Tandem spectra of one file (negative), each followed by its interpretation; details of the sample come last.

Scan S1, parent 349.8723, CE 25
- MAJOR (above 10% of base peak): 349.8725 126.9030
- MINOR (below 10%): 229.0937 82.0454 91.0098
Reads as inorganic or metal-containing ion. A better scan would help confirm this. Confidence 0.78. Retention time: 526 s.

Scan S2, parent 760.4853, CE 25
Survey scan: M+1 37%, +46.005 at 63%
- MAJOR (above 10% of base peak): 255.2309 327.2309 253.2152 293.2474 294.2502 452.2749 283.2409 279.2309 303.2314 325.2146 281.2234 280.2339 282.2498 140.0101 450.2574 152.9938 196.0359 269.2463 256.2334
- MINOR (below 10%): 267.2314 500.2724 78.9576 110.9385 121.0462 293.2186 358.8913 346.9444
A weak lead: PE 36:4, C41H74NO8P, [M+Na-2H]-. This ion alone may not settle the call. Confidence 0.53. Retention time: 529 s.
Annotated peaks: 78.9576 O3P- | 253.2152 C16H29O2- | 255.2309 C16H31O2- | 267.2314 C17H31O2- | 269.2463 C17H33O2- | 279.2309 C18H31O2- | 283.2409 C21H31- | 293.2474 C19H33O2- | 303.2314 C20H31O2- | 325.2146 C22H29O2- | 327.2309 C22H31O2- | 450.2574 C19H42NNaO7P- | 500.2724 C23H44NNaO7P-

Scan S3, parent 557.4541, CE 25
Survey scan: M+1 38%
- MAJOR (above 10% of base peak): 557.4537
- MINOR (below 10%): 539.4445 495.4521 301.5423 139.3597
Composition C36H61O4-; not identified further. Likely class: Fatty Acyls. Confidence 0.97. Retention time: 530 s.
Annotated peaks: 495.4521 C35H59O- (loss of CH2O3) | 539.4445 C36H59O3- (loss of H2O) | 557.4537 C36H61O4- (precursor)

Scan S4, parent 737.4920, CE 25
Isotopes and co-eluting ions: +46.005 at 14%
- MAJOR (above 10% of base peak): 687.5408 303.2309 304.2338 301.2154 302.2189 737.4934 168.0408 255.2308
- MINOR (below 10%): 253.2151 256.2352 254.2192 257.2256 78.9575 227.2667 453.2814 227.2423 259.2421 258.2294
Composition C41H71NO8P-; not identified further. What was isolated is the M+1 isotope of that ion. Retention time: 530 s.

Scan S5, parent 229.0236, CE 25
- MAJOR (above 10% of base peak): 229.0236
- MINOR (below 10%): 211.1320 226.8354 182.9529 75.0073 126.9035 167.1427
Reads as inorganic or metal-containing ion. A better scan would help confirm this. Confidence 0.78. Retention time: 530 s.

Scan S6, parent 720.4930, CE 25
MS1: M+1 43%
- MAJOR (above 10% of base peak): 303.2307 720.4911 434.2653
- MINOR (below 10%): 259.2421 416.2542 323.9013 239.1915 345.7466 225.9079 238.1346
A weak lead: PE O-36:6, C41H72NO7P, [M-H]-. Confidence 0.61. Retention time: 531 s.
Annotated peaks: 259.2421 C19H31- | 303.2307 C20H31O2- | 416.2542 C21H39NO5P- | 434.2653 C21H41NO6P- | 720.4911 C41H71NO7P- (precursor)

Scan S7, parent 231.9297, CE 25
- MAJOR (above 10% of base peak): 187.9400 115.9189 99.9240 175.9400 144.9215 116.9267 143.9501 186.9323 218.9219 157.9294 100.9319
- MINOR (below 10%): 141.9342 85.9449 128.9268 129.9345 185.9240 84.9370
Reads as inorganic or metal-containing ion. Confidence 0.80. Retention time: 533 s.

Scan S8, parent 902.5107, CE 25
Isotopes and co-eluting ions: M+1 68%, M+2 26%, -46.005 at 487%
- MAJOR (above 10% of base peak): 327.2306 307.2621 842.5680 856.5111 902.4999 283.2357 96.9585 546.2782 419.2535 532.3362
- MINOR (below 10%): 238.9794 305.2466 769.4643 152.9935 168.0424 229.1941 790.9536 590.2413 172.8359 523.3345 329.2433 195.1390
Ion formula probably C47H78NNaO12P-. Likely class: Glycerophospholipids. This ion alone may not settle the call. Confidence 0.89. Retention time: 533 s.
Annotated peaks: 229.1941 C17H25- | 305.2466 C20H33O2- | 307.2621 C20H35O2- | 327.2306 C22H31O2- | 329.2433 C20H34NaO2- | 523.3345 C24H53NaO8P- | 902.4999 C47H78NNaO12P- (precursor)

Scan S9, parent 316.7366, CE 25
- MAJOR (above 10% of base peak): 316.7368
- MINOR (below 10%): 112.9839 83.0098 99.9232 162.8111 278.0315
Reads as inorganic or metal-containing ion. Confidence 0.65. Retention time: 534 s.

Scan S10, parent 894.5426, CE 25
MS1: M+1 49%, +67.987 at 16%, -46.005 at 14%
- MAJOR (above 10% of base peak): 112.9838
Ion formula probably C46H82NNaO12P-. This ion alone may not settle the call. Confidence 0.54. Retention time: 536 s.
Annotated peaks: 112.9838 C2H2NaO4-

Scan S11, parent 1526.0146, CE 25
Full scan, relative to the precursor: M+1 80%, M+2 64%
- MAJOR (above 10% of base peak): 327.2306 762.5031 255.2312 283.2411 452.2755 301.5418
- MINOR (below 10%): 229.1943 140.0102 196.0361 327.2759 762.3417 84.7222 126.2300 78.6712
Composition C86H147N2O16P2-; not identified further. Likely class: Glycerophospholipids. This ion alone may not settle the call. Confidence 0.98. Retention time: 541 s.
Annotated peaks: 140.0102 C2H7NO4P- | 196.0361 C5H11NO5P- | 229.1943 C17H25- | 255.2312 C16H31O2- | 452.2755 C21H43NO7P-

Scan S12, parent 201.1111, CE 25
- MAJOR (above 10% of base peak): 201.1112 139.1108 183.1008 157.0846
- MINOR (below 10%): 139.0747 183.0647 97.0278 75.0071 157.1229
Ion formula probably C10H17O4-. Confidence 0.69. Retention time: 542 s.
Annotated peaks: 97.0278 C5H5O2- (loss of C5H12O2) | 139.0747 C8H11O2- (loss of C2H6O2) | 139.1108 C9H15O- (loss of CH2O3) | 157.1229 C9H17O2- (loss of CO2) | 183.1008 C10H15O3- (loss of H2O) | 201.1112 C10H17O4- (precursor)

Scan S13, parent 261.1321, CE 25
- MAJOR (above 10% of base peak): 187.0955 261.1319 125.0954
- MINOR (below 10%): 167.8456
Composition C12H21O6-; not identified further. A better scan would help confirm this. Confidence 0.92. Retention time: 542 s.
Annotated peaks: 125.0954 C8H13O- (loss of C4H8O5) | 187.0955 C9H15O4- (loss of C3H6O2) | 261.1319 C12H21O6- (precursor)

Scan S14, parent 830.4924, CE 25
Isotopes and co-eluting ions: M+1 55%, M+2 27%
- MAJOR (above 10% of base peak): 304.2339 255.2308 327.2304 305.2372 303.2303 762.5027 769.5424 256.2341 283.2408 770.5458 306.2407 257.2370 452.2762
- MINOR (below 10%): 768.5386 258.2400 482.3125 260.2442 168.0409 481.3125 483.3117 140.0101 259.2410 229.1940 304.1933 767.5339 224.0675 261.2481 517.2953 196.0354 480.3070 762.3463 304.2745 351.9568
Composition C44H74NNaO10P-; not identified further. Likely class: Glycerophospholipids. This ion alone may not settle the call. Confidence 0.90. Retention time: 543 s.
Annotated peaks: 255.2308 C16H31O2- | 283.2408 C21H31- | 303.2303 C20H31O2- | 327.2304 C22H31O2- | 452.2762 C28H38NO4- | 481.3125 C27H45O7- | 762.5027 C43H73NO8P- (loss of CHNaO2)

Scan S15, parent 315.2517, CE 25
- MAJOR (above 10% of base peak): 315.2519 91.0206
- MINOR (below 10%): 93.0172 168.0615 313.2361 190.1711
Ion formula probably C18H35O4-. A better scan would help confirm this. Retention time: 544 s.

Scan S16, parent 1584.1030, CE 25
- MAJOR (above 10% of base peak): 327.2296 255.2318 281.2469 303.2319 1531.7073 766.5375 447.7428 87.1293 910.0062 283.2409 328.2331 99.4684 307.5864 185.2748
C88H161O19P2-; most likely C87H160O17P2 as [M+HCOO]-. No structure assigned. Retention time: 545 s.

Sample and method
Acquired on: Thermo Q Exactive Plus Orbitrap
Preparation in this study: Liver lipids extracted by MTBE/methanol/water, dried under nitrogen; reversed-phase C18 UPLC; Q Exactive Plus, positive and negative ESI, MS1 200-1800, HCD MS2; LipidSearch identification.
Method: negative mode, reversed phase C18
Run type: pooled QC
Sample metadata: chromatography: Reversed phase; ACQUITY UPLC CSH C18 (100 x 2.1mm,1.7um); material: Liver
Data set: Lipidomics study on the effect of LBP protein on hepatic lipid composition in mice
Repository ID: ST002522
